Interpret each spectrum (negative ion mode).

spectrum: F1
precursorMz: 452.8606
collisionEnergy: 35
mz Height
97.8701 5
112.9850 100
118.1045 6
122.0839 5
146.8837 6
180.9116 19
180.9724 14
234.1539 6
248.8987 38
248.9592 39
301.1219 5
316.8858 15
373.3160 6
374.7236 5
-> Likely inorganic or metal-containing ion. The spectrum may be mixed. Observed at 3 s.

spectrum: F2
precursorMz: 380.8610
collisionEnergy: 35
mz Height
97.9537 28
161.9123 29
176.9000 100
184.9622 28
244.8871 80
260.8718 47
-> Likely inorganic or metal-containing ion. This scan alone may not settle the call. The spectrum may be mixed. Observed at 3 s.

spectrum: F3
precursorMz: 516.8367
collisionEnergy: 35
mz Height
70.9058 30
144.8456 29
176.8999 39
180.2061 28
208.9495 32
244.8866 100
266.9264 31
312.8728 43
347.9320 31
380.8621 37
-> Likely inorganic or metal-containing ion. The spectrum may be mixed. Observed at 4 s.

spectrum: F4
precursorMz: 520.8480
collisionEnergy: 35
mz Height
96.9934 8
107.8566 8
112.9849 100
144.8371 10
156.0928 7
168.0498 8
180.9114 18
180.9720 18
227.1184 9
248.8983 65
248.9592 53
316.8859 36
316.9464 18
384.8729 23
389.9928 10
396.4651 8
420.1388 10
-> Likely inorganic or metal-containing ion. The spectrum may be mixed. Observed at 4 s.

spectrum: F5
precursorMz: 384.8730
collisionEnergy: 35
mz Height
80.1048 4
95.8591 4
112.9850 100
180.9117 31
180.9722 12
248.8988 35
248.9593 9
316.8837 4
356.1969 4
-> Likely inorganic or metal-containing ion. The spectrum may be mixed. Observed at 4 s.

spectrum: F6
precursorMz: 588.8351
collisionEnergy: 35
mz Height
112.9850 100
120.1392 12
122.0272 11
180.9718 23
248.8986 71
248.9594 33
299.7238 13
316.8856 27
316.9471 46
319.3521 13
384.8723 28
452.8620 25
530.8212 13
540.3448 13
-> Likely inorganic or metal-containing ion. The spectrum may be mixed. Observed at 5 s.

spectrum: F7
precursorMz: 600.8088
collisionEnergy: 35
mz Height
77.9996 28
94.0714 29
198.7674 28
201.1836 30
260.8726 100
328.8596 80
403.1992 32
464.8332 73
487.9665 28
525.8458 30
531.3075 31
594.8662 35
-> Likely inorganic or metal-containing ion. Observed at 5 s.

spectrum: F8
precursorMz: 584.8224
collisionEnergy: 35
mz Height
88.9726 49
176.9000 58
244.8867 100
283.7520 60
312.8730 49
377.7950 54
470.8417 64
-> Likely inorganic or metal-containing ion. Observed at 5 s.

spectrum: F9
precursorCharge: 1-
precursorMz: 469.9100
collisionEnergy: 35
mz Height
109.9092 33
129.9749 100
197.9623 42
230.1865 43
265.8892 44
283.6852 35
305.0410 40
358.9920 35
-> Likely inorganic or metal-containing ion. Observed at 6 s.

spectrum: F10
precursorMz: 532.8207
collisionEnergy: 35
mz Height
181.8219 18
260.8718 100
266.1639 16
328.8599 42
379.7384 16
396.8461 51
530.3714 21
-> Likely inorganic or metal-containing ion. This scan alone may not settle the call. Observed at 6 s.

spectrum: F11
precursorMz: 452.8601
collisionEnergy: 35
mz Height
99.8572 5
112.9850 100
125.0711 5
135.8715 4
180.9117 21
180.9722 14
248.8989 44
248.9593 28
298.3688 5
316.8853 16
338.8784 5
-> Likely inorganic or metal-containing ion. The spectrum may be mixed. Observed at 6 s.

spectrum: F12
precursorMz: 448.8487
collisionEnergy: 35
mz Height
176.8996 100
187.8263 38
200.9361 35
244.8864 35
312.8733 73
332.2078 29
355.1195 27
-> Likely inorganic or metal-containing ion. The spectrum may be mixed. Observed at 6 s.

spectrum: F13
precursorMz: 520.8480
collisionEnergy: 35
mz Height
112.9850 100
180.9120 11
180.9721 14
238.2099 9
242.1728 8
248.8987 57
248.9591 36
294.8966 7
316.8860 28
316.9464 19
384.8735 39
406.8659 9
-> Likely inorganic or metal-containing ion. The spectrum may be mixed. Observed at 7 s.

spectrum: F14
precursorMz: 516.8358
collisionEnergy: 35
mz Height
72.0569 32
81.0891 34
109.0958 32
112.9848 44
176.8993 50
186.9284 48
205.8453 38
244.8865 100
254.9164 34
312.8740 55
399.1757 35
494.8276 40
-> Likely inorganic or metal-containing ion. The spectrum may be mixed. Observed at 7 s.

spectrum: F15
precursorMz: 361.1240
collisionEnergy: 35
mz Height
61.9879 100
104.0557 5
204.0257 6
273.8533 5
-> Best ion formula, uncertain: C14H21N2O9-. Observed at 7 s.

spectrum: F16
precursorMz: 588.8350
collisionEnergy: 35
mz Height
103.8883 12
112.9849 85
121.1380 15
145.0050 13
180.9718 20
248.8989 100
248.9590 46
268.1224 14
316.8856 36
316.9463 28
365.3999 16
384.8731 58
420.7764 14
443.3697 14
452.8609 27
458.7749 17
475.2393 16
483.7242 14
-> Likely inorganic or metal-containing ion. The spectrum may be mixed. Observed at 8 s.

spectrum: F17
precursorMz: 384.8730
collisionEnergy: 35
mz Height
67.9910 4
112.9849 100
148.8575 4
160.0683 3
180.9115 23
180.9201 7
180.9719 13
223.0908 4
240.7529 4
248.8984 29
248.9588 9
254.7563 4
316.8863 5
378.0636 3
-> Likely inorganic or metal-containing ion. The spectrum may be mixed. Observed at 8 s.

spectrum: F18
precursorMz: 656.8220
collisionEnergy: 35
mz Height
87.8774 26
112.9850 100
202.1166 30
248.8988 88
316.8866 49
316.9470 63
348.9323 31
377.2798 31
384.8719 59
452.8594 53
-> Likely inorganic or metal-containing ion. Observed at 8 s.

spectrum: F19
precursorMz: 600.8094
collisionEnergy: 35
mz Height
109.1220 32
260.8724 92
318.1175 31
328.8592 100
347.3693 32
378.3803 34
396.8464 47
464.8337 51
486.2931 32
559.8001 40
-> Likely inorganic or metal-containing ion. The spectrum may be mixed. Observed at 8 s.

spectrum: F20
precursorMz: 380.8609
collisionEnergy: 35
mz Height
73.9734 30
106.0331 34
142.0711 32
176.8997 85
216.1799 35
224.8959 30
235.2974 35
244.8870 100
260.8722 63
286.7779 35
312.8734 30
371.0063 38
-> Likely inorganic or metal-containing ion. Observed at 9 s.

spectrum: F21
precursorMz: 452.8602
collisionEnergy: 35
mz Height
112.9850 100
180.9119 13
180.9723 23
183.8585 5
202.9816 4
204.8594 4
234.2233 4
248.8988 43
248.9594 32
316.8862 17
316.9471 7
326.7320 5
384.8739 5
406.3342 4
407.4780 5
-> Likely inorganic or metal-containing ion. The spectrum may be mixed. Observed at 9 s.

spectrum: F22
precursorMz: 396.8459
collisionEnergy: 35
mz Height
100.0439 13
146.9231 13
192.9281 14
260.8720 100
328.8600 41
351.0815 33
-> Likely inorganic or metal-containing ion. Observed at 9 s.

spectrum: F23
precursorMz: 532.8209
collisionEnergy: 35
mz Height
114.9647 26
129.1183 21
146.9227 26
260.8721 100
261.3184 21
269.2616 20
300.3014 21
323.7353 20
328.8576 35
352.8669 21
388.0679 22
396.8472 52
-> Likely inorganic or metal-containing ion. Observed at 10 s.

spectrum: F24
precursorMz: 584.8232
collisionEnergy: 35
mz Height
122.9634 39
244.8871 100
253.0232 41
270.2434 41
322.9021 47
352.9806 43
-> Likely inorganic or metal-containing ion. Observed at 10 s.

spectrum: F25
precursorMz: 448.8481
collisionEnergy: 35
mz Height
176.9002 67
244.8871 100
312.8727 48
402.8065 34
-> Likely inorganic or metal-containing ion. The spectrum may be mixed. Observed at 10 s.

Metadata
Species: Homo sapiens
Mass spectrometer: Obitrap ID-X Tribrid
Method: HILIC, negative ESI, metabolomics
Material: tibial bone
Decomposition stage: Fresh
Clinical group: deceased body donor
Time: 2-10 days (fresh, pre-placement)
Project: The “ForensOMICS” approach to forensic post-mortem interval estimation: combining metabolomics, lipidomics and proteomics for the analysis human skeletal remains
